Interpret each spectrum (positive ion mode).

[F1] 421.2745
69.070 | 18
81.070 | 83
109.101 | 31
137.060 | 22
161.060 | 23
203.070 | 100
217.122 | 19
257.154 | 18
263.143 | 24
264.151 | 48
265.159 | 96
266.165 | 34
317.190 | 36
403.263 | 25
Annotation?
Neutral losses: H2O to 403.263. Tentative formulas, best first: C28H37O3+ 0.66. Assuming C28H37O3+: fragment formulas: 403.263 C28H35O2+, 317.190 C23H25O+, 265.159 C19H21O+, 263.143 C19H19O+, 257.154 C17H21O2+, 217.122 C14H17O2+, 203.070 C12H11O3+, 161.060 C10H9O2+, 137.060 C8H9O2+, 109.101 C8H13+, 81.070 C6H9+, 69.070 C5H9+. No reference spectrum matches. Retention time: 4.3 min.

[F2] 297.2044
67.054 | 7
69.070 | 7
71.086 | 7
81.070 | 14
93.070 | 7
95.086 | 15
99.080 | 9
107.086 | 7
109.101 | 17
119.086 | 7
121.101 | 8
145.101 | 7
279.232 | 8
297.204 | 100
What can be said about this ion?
Fragments with one fitting formula: 119.086 C9H11+, 109.101 C8H13+, 107.086 C8H11+, 99.080 C6H11O+, 95.086 C7H11+, 93.070 C7H9+, 81.070 C6H9+, 71.086 C5H11+, 69.070 C5H9+, 67.054 C5H7+. No formula scored well. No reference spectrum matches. Retention time: 4.4 min.

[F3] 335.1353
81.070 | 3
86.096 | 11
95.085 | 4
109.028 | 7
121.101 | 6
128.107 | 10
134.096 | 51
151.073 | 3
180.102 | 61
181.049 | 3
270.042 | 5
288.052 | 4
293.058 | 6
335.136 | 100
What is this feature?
Ion formula probably C18H20N2NaO3+. Another ion of the same compound would help confirm this. Estimated probability 0.75. Retention time: 4.4 min.
Fragment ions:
81.070 C6H9+
86.096 C5H12N+
95.085 C7H11+
109.028 C6H5O2+
128.107 C7H14NO+
134.096 C9H12N+
151.073 C7H12NaO2+
180.102 C10H14NO2+
335.136 C18H20N2NaO3+ precursor

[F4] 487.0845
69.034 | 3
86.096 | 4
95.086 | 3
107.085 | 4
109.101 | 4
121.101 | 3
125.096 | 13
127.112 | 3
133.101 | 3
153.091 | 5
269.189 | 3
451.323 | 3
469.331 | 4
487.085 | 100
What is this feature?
Fragments with one fitting formula: 133.101 C10H13+, 127.112 C8H15O+, 125.096 C8H13O+, 109.101 C8H13+, 107.085 C8H11+, 95.086 C7H11+, 86.096 C5H12N+, 69.034 C4H5O+. Commonly read as 86.096 (leucine or isoleucine immonium), though other structures fit. No formula scored well. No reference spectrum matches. Retention time: 4.4 min.

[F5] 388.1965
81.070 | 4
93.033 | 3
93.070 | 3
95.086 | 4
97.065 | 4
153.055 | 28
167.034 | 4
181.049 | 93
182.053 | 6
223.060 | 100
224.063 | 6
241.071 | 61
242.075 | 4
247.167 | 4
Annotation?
Ion formula probably C18H30NO8+. The call may need more than this one scan. Estimated probability 0.53. Retention time: 4.5 min.
Fragment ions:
81.070 C6H9+
97.065 C6H9O+
153.055 C8H9O3+
167.034 C8H7O4+
181.049 C9H9O4+
241.071 C11H13O6+

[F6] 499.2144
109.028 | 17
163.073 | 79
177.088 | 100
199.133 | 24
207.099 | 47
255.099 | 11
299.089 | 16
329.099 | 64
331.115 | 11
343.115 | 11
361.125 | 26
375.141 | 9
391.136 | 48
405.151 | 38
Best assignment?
Ion C22H36NaO11+, likely [M+Na]+ of C22H36O11; structure open. Another ion of the same compound would help confirm this. Estimated probability 0.81. Retention time: 4.5 min.
Fragment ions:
109.028 C6H5O2+
163.073 C8H12NaO2+
177.088 C9H14NaO2+
199.133 C11H19O3+
207.099 C10H16NaO3+

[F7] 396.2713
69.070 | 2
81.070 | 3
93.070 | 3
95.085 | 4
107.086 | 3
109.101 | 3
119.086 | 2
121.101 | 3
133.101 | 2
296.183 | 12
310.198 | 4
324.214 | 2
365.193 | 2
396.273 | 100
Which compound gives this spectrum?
Fragments with one fitting formula: 133.101 C10H13+, 119.086 C9H11+, 109.101 C8H13+, 107.086 C8H11+, 95.085 C7H11+, 93.070 C7H9+, 81.070 C6H9+, 69.070 C5H9+. Tentative formulas, best first: C20H39NNaO5+ 0.20. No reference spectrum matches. Retention time: 4.5 min.

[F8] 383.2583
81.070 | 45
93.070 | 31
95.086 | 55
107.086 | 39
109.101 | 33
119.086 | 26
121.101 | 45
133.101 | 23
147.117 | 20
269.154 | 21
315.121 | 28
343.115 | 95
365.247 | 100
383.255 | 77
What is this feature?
Neutral losses: H2O to 365.247. Fragments with one fitting formula: 147.117 C11H15+, 133.101 C10H13+, 119.086 C9H11+, 109.101 C8H13+, 107.086 C8H11+, 95.086 C7H11+, 93.070 C7H9+, 81.070 C6H9+. No formula scored well. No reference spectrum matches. Retention time: 4.6 min.

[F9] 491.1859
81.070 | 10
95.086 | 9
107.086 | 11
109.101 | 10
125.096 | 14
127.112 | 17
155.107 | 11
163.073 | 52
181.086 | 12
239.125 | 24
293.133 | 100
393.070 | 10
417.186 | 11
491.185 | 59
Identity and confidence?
Neutral losses: C2H2O3 to 417.186. Fragments with one fitting formula: 155.107 C9H15O2+, 127.112 C8H15O+, 125.096 C8H13O+, 109.101 C8H13+, 107.086 C8H11+, 95.086 C7H11+, 81.070 C6H9+. No formula scored well. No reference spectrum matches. Retention time: 4.6 min.

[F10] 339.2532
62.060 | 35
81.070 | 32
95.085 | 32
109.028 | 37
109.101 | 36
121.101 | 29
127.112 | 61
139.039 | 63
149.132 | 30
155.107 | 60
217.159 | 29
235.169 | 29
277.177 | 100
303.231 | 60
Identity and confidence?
Ion formula probably C20H35O4+. Estimated probability 0.83. Retention time: 4.6 min.
Fragment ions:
81.070 C6H9+
95.085 C7H11+
109.028 C6H5O2+
109.101 C8H13+
127.112 C8H15O+
139.039 C7H7O3+
149.132 C11H17+
155.107 C9H15O2+
235.169 C15H23O2+
303.231 C20H31O2+

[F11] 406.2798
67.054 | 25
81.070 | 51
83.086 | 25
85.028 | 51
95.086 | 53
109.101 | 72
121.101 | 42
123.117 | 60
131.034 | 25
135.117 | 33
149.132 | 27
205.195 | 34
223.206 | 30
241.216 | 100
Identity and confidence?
Ion formula probably C20H40NO7+. Another ion of the same compound would help confirm this. Estimated probability 0.62. Retention time: 4.6 min.
Fragment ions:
67.054 C5H7+
81.070 C6H9+
83.086 C6H11+
85.028 C4H5O2+
95.086 C7H11+
109.101 C8H13+
123.117 C9H15+
131.034 C5H7O4+
135.117 C10H15+
149.132 C11H17+
205.195 C15H25+
223.206 C15H27O+
241.216 C15H29O2+

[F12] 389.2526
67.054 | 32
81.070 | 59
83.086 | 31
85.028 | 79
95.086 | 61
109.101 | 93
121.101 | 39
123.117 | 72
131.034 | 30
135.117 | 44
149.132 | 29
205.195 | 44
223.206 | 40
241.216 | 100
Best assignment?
Tentative formulas, best first: C20H37O7+ 0.84. The first would be C20H36O7 as [M+H]+. Assuming C20H37O7+: peaks explained: 241.216 C15H29O2+, 223.206 C15H27O+, 205.195 C15H25+, 149.132 C11H17+, 135.117 C10H15+, 131.034 C5H7O4+, 123.117 C9H15+, 109.101 C8H13+, 95.086 C7H11+, 85.028 C4H5O2+, 83.086 C6H11+, 81.070 C6H9+, 67.054 C5H7+. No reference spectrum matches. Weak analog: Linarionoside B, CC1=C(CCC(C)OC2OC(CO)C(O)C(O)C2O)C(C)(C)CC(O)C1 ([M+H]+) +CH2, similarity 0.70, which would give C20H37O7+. Retention time: 4.6 min.

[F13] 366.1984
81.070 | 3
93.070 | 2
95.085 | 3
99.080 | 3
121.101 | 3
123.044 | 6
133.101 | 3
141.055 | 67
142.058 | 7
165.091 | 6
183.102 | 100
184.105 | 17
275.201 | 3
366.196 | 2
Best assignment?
Ion formula probably C20H29O6+. The selected precursor is its M+1 isotope peak. Estimated probability 0.78. Retention time: 4.7 min.

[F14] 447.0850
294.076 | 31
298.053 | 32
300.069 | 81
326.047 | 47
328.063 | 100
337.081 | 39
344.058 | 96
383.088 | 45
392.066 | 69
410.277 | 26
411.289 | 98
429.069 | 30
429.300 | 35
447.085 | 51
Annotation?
Ion C20H19N2O8S+, likely [M+H]+ of C20H18N2O8S; structure open. Estimated probability 0.79. Retention time: 4.7 min.
Fragment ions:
294.076 C17H12NO4+
298.053 C16H12NO3S+
300.069 C16H14NO3S+
326.047 C17H12NO4S+
328.063 C17H14NO4S+
337.081 C18H13N2O5+
344.058 C17H14NO5S+
383.088 C19H15N2O7+
392.066 C17H16N2O7S+•
447.085 C20H19N2O8S+ precursor

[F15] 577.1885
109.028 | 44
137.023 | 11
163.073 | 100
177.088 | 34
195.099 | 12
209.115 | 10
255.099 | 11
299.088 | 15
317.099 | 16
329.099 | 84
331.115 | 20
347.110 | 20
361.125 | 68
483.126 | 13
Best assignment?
Fragments with one fitting formula: 109.028 C6H5O2+. Tentative formulas, best first: C26H34NaO13+ 0.42. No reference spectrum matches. Retention time: 4.7 min.

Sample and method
Source: Alternaria
MS platform: Q Exactive
Time: 3 weeks
Material: fungal culture extract
Extract: ethyl acetate
Method: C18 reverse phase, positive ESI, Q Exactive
Data set: Chemical and Genetic Fungal Diversity
